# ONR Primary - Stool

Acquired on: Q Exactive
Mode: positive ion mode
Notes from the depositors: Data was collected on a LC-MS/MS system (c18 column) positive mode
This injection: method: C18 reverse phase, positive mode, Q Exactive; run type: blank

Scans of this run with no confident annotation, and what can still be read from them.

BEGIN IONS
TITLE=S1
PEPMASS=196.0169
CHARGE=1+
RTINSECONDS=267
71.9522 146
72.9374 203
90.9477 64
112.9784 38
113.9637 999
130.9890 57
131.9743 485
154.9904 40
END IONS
Reads as inorganic or metal-containing ion. Estimated probability 0.80.

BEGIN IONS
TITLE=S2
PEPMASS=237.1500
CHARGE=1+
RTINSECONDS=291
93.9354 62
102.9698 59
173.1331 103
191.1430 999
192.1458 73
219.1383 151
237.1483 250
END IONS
Mass differences fit CH2O2 + H2O to 173.1331.

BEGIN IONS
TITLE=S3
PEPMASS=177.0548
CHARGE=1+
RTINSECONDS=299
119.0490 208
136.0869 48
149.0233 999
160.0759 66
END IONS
Likely Monoethyl phthalate, CCOC(=O)c1ccccc1C(=O)O (C10H10O4, [M+H-H2O]+). Estimated probability 0.74.
Structure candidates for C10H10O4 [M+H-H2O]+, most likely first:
  Monoethyl phthalate, CCOC(=O)c1ccccc1C(=O)O, p=0.74
  none of these, p=0.26
Annotated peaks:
  m/z 119.0490 C8H7O+ (C2H2O2 lost)
  m/z 149.0233 C8H5O3+ (C2H4 lost)

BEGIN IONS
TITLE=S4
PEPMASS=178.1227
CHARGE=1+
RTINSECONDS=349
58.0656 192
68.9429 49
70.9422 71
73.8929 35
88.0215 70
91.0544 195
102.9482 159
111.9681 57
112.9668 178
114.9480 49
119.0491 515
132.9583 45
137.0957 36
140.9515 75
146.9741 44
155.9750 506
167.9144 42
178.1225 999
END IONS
Composition C11H16NO+; not identified further.

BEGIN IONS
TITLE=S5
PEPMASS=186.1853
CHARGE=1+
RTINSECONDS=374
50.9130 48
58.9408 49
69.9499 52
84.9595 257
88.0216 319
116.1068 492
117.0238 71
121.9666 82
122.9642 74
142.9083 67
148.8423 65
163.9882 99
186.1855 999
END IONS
Best ion formula, uncertain: C11H24NO+. The call may need more than this one scan.

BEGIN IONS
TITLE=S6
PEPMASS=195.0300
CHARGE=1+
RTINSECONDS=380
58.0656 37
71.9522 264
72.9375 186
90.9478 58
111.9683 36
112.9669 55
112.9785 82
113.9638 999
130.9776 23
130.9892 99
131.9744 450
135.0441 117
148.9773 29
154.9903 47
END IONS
Reads as inorganic or metal-containing ion. Estimated probability 0.80.

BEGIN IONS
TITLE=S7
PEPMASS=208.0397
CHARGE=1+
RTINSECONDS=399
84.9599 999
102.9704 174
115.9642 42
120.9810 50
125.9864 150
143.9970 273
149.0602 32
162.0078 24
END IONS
Reads as calcium adduct ion (CaC7H10N3O2+). Estimated probability 0.80.

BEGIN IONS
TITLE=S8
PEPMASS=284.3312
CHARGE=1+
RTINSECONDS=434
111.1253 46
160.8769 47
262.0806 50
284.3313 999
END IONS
Best ion formula, uncertain: C19H42N+.
